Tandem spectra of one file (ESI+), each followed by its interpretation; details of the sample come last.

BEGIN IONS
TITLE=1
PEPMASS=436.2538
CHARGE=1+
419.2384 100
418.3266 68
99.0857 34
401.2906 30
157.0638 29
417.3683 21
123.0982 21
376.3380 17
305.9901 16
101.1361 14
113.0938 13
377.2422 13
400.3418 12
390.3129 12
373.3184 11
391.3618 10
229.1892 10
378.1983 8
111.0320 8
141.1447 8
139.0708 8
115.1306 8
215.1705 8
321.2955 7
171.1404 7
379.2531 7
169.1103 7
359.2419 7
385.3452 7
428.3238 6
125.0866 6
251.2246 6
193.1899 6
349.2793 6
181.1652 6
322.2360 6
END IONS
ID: Ion formula probably C20H38NO9+. This scan alone may not settle the call. RT 214 s.

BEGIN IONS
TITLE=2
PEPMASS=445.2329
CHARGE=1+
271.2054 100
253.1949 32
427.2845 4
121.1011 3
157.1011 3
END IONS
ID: Ion formula probably C24H33N2O6+. This scan alone may not settle the call. Estimated probability 0.72. RT 218 s.
Annotated peaks: 271.2054 C19H27O+ | 253.1949 C19H25+

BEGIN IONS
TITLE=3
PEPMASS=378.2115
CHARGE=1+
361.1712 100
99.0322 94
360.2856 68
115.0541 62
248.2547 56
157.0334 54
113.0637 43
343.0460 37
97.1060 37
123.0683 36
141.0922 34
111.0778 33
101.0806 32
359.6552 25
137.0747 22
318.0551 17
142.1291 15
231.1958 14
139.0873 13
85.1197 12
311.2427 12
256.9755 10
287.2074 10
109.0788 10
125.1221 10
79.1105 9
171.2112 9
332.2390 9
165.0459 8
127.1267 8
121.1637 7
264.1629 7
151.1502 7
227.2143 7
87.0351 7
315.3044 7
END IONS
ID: Ion formula probably C17H32NO8+. RT 224 s.

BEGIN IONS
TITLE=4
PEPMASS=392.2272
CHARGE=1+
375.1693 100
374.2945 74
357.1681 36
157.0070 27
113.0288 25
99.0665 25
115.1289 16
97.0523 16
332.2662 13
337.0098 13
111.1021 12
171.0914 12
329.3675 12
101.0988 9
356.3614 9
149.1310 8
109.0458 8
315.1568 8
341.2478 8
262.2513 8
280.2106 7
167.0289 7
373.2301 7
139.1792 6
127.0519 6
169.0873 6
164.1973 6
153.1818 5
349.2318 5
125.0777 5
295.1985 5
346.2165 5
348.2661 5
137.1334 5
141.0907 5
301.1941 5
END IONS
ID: Small ions: 171.0914 C11H11N2+, 141.0907 C8H13O2+, 99.0665 C3H7N4+. No confident formula. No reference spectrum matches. RT 224 s.

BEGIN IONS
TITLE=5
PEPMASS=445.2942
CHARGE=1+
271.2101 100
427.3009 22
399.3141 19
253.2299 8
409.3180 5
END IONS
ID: The ion is C27H41O5+. This scan alone may not settle the call. Some main peaks are unassigned, so the spectrum may be mixed. RT 228 s.

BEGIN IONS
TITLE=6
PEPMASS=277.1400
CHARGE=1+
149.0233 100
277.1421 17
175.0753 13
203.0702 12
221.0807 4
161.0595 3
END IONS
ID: Ion formula probably C16H21O4+. Estimated probability 0.75. RT 234 s.
Annotated peaks: 277.1421 precursor | 221.0807 C12H13O4+ (C4H8 lost) | 203.0702 C12H11O3+ (C4H10O lost) | 175.0753 C11H11O2+ | 149.0233 C8H5O3+

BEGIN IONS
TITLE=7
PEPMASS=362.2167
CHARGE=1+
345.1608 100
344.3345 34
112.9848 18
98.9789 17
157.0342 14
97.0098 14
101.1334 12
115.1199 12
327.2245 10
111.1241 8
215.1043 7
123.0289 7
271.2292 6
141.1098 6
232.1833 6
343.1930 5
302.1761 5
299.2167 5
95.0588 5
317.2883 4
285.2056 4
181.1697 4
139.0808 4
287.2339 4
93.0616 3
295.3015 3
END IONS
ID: The ion is C17H32NO7+. This scan alone may not settle the call. Some main peaks are unassigned, so the spectrum may be mixed. RT 240 s.

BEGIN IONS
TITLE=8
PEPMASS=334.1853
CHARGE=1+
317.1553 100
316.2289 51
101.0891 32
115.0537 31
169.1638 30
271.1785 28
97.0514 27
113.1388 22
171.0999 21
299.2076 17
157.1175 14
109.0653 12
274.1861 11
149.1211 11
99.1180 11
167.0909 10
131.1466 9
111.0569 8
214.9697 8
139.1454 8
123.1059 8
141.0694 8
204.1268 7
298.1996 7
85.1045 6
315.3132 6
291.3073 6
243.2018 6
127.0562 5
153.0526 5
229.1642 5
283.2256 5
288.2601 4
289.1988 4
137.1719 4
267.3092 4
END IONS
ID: The ion is C15H28NO7+. This scan alone may not settle the call. RT 240 s.

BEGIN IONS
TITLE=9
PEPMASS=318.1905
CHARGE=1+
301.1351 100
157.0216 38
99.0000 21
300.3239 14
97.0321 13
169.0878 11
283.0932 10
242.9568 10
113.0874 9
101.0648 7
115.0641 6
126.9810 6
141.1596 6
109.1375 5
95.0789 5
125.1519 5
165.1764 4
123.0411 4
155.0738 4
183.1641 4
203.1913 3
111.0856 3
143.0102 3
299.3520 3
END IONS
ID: The ion is C15H28NO6+. This scan alone may not settle the call. Some main peaks are unassigned, so the spectrum may be mixed. RT 241 s.

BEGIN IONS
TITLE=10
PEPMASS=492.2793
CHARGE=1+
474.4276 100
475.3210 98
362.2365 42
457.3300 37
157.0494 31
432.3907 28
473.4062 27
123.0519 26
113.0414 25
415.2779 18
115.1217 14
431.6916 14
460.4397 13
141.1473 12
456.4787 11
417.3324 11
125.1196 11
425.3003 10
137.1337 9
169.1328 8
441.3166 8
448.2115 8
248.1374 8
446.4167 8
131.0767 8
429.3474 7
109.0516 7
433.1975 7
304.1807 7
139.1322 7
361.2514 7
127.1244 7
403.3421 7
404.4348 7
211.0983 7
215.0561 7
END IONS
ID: The ion is C23H42NO10+. This scan alone may not settle the call. RT 245 s.

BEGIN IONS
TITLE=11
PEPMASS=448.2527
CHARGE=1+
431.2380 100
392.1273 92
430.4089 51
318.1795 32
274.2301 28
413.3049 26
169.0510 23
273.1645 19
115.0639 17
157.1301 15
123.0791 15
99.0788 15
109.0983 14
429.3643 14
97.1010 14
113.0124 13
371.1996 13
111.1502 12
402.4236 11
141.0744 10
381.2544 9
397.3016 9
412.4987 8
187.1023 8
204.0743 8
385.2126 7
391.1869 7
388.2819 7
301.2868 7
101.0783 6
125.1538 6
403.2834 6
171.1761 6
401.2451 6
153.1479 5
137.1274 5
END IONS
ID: Small ions: 169.0510 C9H5N4+, 97.1010 C7H13+. No confident formula. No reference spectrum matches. RT 245 s.

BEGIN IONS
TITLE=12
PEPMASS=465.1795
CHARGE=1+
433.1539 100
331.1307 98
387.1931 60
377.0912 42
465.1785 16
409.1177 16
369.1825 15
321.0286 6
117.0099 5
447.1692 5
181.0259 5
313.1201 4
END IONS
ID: Precursor loses CH4O to 433.1539, C4H8 to 409.1177. Ranked ion formulas (unconfirmed): C20H35O8P2+, score 0.79. If right, neutral C20H34O8P2, [M+H]+. Under C20H35O8P2+: fragments: 447.1692 C20H33O7P2+, 433.1539 C19H31O7P2+, 409.1177 C16H27O8P2+, 377.0912 C15H23O7P2+, 369.1825 C19H30O5P+, 321.0286 C11H15O7P2+, 313.1201 C15H22O5P+, 181.0259 C5H10O5P+. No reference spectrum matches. RT 247 s.

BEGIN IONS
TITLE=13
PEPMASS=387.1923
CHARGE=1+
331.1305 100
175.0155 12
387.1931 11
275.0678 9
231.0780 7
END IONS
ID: Precursor loses C4H8 to 331.1305. Ranked ion formulas (unconfirmed): C19H32O6P+, score 0.60; C24H28NaO3+, score 0.10. Under C19H32O6P+: peaks explained: 331.1305 C15H24O6P+, 275.0678 C11H16O6P+, 231.0780 C10H16O4P+, 175.0155 C6H8O4P+. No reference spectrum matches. RT 247 s.

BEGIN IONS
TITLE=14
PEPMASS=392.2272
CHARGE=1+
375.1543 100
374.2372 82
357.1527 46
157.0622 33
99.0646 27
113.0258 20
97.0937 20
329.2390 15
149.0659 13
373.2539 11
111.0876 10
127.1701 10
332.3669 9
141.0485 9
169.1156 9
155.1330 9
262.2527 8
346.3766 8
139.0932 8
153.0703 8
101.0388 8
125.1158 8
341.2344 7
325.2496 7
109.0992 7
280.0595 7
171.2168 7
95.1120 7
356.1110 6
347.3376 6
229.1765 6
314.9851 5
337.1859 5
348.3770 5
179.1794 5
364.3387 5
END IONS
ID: Ion formula probably C18H34NO8+. This scan alone may not settle the call. RT 254 s.

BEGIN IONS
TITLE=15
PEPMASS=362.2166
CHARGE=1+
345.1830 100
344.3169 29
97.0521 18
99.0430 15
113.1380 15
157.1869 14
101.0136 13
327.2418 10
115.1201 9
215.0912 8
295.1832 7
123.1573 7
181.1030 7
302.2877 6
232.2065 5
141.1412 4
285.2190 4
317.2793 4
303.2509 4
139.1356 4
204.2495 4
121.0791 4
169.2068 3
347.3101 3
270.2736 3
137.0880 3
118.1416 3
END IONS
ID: The ion is C17H32NO7+. This scan alone may not settle the call. Some main peaks are unassigned, so the spectrum may be mixed. RT 261 s.

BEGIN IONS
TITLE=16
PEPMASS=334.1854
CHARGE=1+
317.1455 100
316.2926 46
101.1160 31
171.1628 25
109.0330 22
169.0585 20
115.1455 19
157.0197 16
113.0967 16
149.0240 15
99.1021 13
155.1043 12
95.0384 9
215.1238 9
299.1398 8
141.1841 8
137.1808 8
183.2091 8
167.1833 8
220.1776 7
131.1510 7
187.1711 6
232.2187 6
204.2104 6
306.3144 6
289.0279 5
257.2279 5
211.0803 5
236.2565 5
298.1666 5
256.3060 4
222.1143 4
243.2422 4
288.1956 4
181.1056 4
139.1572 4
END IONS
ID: The ion is C15H28NO7+. This scan alone may not settle the call. RT 262 s.

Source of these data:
Species: Homo sapiens
MS platform: LTQ Velos ETD
Sample: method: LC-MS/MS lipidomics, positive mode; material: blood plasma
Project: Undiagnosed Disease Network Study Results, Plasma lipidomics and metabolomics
